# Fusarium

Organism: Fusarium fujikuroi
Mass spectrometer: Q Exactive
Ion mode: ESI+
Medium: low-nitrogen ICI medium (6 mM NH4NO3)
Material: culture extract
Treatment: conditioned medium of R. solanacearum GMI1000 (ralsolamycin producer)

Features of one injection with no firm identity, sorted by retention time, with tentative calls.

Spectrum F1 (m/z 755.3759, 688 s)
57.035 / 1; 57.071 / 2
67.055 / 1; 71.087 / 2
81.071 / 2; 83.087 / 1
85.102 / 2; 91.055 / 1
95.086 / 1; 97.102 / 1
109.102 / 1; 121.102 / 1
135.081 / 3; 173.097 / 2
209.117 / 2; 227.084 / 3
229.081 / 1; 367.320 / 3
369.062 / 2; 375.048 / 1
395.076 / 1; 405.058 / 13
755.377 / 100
Tentatively CC(C)(c1ccc(OCC(O)CO)cc1)c1ccc(OCC(O)CCCC(O)COc2ccc(C(C)(C)c3ccc(OCC(O)CO)cc3)cc2)cc1 or a related isomer (C43H56O10, [M+Na]+). Likely class: Benzene and substituted derivatives. This ion alone may not settle the call.

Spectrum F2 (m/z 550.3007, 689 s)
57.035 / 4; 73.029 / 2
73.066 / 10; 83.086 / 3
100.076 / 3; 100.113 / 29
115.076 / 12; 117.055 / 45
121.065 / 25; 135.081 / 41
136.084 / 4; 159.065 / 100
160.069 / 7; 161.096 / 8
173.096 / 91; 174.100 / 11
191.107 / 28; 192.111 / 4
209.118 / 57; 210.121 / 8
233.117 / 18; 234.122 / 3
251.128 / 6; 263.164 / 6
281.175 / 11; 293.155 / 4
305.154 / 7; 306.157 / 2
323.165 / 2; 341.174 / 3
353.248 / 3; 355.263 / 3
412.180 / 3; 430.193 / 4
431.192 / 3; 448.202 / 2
Fragment formulas: 209.118 C12H17O3+, 173.096 C12H13O+, 159.065 C7H11O4+, 117.055 C5H9O3+. Ion formula probably C29H44NO9+.

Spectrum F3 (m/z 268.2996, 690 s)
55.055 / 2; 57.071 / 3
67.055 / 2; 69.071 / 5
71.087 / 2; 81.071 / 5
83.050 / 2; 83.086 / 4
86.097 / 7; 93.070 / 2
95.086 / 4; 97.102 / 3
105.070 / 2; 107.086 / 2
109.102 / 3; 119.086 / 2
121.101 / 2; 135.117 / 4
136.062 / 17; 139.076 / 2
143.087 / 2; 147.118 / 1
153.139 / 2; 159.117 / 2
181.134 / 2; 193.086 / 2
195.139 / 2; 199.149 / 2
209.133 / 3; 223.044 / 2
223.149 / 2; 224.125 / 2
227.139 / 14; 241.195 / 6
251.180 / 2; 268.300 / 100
Likely formula C18H37N ([M+H]+, ion C18H38N+).

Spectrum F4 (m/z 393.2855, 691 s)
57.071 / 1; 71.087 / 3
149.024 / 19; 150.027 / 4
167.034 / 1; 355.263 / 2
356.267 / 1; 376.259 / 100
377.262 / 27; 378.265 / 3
Precursor loses NH3 to 376.259. Ion formula probably C21H37N4O3+.
Candidates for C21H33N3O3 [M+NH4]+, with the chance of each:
  CC(C)(C)C(=O)Nc1cc(NC(=O)C(C)(C)C)cc(NC(=O)C(C)(C)C)c1 (25%)
  other (75%)

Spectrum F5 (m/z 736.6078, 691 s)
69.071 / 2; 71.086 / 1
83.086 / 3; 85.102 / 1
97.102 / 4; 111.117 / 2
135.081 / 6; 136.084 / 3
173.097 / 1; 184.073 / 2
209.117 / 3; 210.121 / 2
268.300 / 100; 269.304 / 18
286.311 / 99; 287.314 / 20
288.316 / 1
By mass alone: 135.081 C9H11O+. Candidate ion formulas, none certain: C44H82NO7+, score 0.86. Top candidate: [M+H]+ of C44H81NO7.

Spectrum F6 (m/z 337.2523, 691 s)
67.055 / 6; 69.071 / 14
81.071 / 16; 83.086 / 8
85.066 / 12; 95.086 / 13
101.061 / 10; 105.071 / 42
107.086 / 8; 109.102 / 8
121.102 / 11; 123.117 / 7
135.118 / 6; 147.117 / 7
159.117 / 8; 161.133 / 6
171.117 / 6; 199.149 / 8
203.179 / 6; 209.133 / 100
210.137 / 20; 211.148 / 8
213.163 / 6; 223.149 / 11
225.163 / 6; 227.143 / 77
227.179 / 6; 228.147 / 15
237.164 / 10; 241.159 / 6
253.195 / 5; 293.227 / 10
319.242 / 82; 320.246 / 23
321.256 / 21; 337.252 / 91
Precursor loses H2O to 319.242. Ion formula probably C24H33O+. May be an in-source fragment.

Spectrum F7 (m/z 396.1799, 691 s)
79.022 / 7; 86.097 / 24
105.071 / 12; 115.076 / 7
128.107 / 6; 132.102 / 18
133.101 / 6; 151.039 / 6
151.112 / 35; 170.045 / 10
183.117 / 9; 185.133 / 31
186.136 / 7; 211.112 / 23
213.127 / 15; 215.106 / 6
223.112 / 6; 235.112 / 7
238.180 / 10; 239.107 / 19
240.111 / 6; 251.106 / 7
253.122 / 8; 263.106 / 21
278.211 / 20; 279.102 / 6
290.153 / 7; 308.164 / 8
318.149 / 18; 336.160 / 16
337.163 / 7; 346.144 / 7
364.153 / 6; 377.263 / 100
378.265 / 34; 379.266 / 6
Precursor loses C2H4O2 to 336.160. Ion formula probably C23H26NO5+.

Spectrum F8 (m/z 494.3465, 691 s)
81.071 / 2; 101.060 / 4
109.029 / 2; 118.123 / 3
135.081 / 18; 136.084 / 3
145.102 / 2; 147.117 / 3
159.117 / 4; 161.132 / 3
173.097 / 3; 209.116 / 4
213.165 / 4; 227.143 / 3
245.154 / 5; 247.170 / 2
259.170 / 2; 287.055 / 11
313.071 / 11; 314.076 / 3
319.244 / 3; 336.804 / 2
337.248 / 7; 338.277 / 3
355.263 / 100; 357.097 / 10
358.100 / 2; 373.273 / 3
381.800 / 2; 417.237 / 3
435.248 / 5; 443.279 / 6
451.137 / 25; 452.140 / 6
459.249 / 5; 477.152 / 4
Ion formula probably C28H48NO6+. Much of the strong signal is not assigned to this ion.

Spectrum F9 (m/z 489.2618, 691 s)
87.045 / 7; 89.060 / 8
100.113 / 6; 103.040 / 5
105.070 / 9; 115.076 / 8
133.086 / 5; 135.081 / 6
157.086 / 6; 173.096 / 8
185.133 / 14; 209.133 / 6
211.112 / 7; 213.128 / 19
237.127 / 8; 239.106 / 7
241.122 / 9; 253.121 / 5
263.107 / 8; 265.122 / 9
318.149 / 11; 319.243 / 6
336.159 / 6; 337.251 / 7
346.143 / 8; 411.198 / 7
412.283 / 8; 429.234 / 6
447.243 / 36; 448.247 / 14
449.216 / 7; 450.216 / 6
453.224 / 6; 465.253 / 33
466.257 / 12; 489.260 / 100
By mass alone: 115.076 C6H11O2+, 105.070 C8H9+, 89.060 C4H9O2+.

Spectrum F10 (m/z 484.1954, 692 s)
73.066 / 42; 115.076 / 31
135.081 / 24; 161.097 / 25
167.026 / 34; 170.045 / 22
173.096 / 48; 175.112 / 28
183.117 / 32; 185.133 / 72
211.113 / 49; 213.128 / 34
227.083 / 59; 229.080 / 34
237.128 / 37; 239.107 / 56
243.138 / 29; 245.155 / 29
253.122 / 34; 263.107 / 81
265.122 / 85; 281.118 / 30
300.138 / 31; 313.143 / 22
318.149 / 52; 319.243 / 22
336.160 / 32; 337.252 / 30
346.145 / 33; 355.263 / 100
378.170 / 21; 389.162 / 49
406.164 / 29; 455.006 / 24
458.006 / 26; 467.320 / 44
Precursor loses C8H13NO5 to 281.118. Main product ions: 318.149 C21H20NO2+, 265.122 C18H17O2+, 263.107 C18H15O2+, 239.107 C16H15O2+, 211.113 C15H15O+, 185.133 C14H17+. Likely formula C26H29NO8 ([M+H]+, ion C26H30NO8+).

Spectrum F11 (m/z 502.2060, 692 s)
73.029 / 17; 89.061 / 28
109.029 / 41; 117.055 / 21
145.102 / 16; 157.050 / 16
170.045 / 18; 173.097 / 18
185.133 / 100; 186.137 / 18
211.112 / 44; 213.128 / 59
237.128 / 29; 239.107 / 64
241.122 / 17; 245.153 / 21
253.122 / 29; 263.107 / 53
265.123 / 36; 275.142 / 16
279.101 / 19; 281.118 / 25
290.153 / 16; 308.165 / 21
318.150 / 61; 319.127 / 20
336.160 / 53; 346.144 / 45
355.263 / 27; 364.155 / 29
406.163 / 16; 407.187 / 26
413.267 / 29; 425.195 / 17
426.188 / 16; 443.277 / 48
Likely formula C26H31NO9 ([M+H]+, ion C26H32NO9+). A better scan would help confirm this.

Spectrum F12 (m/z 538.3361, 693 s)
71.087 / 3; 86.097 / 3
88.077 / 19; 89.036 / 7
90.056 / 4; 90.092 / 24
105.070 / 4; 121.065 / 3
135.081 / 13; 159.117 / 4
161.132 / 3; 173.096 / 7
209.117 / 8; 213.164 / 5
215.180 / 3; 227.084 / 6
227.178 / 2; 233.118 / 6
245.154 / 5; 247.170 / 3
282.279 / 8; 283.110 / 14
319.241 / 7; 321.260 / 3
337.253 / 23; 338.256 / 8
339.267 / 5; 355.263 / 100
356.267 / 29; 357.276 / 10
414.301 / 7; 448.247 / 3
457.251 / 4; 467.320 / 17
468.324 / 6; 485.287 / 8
Peaks explained: 355.263 C24H35O2+, 135.081 C9H11O+, 90.092 C4H12NO+, 88.077 C4H10NO+. Ion formula probably C29H48NO8+.

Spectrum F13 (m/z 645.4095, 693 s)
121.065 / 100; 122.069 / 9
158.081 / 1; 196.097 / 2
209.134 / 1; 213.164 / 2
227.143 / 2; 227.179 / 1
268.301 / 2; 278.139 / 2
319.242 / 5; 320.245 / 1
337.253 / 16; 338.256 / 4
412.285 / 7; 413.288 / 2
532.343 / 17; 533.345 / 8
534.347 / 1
By mass alone: 121.065 C8H9O+. Candidate ion formulas, none certain: C36H57N2O8+, score 0.19.

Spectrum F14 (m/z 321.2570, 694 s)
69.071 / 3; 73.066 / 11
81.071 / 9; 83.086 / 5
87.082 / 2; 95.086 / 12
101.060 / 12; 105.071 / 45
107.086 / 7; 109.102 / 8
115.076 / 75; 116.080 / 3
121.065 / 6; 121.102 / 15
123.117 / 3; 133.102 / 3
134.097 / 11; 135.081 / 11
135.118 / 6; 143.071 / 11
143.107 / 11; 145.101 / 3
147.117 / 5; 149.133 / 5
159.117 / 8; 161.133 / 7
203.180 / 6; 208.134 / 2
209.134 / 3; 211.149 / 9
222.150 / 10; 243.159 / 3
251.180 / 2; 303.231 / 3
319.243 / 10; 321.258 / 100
By mass alone: 121.102 C9H13+, 115.076 C6H11O2+, 105.071 C8H9+.

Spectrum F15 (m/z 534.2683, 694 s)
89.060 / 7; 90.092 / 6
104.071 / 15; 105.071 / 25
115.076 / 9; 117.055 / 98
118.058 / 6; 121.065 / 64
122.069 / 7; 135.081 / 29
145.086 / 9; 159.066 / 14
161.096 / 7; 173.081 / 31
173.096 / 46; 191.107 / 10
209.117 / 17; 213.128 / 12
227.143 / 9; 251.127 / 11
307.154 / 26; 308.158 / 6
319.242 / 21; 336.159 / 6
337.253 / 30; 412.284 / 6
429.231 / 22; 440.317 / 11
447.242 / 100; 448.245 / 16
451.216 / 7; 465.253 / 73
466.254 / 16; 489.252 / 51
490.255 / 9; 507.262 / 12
Candidate ion formulas, none certain: C28H40NO9+, score 0.59. Under C28H40NO9+: assigned ions: 489.252 C27H37O8+, 337.253 C24H33O+, 173.096 C12H13O+, 173.081 C8H13O4+, 121.065 C8H9O+, 117.055 C5H9O3+.

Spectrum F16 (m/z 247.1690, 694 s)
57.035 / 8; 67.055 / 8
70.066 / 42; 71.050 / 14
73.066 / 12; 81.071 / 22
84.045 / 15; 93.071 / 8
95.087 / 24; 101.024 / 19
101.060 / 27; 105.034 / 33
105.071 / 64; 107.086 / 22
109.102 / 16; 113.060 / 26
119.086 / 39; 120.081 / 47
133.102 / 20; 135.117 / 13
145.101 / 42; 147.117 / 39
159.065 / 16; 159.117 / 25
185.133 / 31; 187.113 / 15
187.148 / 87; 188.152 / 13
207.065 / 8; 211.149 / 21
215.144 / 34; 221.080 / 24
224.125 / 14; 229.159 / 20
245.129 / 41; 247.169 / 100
Precursor loses H2O to 229.159, CH4O to 215.144, 2 H2O to 211.149, C2H4O2 to 187.148. By mass alone: 147.117 C11H15+, 145.101 C11H13+, 105.071 C8H9+.
